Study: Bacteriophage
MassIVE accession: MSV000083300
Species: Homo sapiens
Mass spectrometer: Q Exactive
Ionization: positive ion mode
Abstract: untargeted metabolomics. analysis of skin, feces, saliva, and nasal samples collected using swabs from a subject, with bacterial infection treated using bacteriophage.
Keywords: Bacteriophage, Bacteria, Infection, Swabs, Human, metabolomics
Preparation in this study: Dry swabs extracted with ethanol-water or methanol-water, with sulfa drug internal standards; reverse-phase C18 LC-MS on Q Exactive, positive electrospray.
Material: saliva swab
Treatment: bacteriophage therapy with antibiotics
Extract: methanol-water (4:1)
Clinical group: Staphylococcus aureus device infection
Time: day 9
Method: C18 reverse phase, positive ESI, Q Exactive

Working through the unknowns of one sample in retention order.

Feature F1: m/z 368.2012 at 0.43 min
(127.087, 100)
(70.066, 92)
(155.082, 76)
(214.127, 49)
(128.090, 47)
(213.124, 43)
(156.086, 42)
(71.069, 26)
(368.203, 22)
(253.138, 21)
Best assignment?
[M+H]+ of C17H26N4O5; a weak lead is NCC(=O)N1CCCC1C(=O)N1CCCC1C(=O)N1CCCC1C(=O)O or something close to it. Likely class: Polypeptides. The selected precursor is its M+1 isotope peak.

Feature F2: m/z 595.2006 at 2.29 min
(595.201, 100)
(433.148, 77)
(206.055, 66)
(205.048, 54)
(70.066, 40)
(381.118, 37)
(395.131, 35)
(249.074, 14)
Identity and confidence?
Losses from the precursor: C6H10O5 to 433.148. By mass alone: 70.066 C4H8N+. No formula scored well. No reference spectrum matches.

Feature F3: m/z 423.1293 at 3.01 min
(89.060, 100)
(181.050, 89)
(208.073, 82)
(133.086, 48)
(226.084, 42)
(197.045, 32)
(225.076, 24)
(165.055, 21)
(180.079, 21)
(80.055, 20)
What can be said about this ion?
Ion C20H23O10+, likely [M+H]+ of C20H22O10; structure open.
Peak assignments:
- m/z 89.060 C4H9O2+
- m/z 133.086 C6H13O3+
- m/z 165.055 C9H9O3+
- m/z 180.079 C10H12O3+•
- m/z 181.050 C9H9O4+
- m/z 197.045 C9H9O5+
- m/z 208.073 C11H12O4+•
- m/z 225.076 C11H13O5+ loss of C9H10O5
- m/z 226.084 C11H14O5+•
Candidates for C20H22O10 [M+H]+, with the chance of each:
- COc1cc(C(=O)C(CO)Oc2c(OC)cc(C(=O)O)cc2OC)cc(OC)c1O (44%)
- not listed (56%)

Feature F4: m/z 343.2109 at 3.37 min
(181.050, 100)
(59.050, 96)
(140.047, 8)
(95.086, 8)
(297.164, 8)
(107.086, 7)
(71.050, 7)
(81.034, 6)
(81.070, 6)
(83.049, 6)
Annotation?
Tentative composition C18H31O6+. Another ion of the same compound would help confirm this.
Peak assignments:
- m/z 59.050 C3H7O+
- m/z 71.050 C4H7O+
- m/z 81.034 C5H5O+
- m/z 81.070 C6H9+
- m/z 83.049 C5H7O+
- m/z 95.086 C7H11+
- m/z 107.086 C8H11+
- m/z 181.050 C9H9O4+ loss of C9H22O2

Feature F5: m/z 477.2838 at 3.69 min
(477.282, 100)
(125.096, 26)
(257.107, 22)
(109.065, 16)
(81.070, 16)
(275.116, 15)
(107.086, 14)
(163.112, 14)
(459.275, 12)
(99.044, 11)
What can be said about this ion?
Losses from the precursor: H2O to 459.275. By mass alone: 163.112 C11H15O+, 125.096 C8H13O+, 109.065 C7H9O+, 107.086 C8H11+, 81.070 C6H9+. No formula scored well. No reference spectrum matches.

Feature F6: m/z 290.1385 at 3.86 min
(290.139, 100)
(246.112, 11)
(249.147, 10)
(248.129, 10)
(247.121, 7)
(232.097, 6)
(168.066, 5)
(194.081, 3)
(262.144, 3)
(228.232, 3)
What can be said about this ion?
Tentative composition C16H20NO4+.
Peak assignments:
- m/z 168.066 C8H10NO3+ loss of C8H10O
- m/z 194.081 C10H12NO3+ loss of C6H8O
- m/z 232.097 C13H14NO3+ loss of C3H6O
- m/z 246.112 C14H16NO3+ loss of C2H4O
- m/z 247.121 C14H17NO3+•
- m/z 248.129 C14H18NO3+ loss of C2H2O
- m/z 262.144 C15H20NO3+ loss of CO
- m/z 290.139 C16H20NO4+ (precursor)

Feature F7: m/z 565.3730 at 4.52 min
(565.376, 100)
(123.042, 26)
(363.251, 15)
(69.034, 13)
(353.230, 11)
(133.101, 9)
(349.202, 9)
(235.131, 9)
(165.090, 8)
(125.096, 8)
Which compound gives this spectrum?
By mass alone: 133.101 C10H13+, 69.034 C4H5O+. No formula scored well. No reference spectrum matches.

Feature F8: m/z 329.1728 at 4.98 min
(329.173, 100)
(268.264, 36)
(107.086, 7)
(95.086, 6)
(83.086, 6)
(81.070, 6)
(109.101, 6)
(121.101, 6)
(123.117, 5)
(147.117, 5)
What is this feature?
Tentative composition C18H26NaO4+.
Peak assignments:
- m/z 81.070 C6H9+
- m/z 83.086 C6H11+
- m/z 95.086 C7H11+
- m/z 107.086 C8H11+
- m/z 109.101 C8H13+
- m/z 121.101 C9H13+
- m/z 123.117 C9H15+
- m/z 147.117 C11H15+ loss of C7H11NaO4
- m/z 329.173 C18H26NaO4+ (precursor)
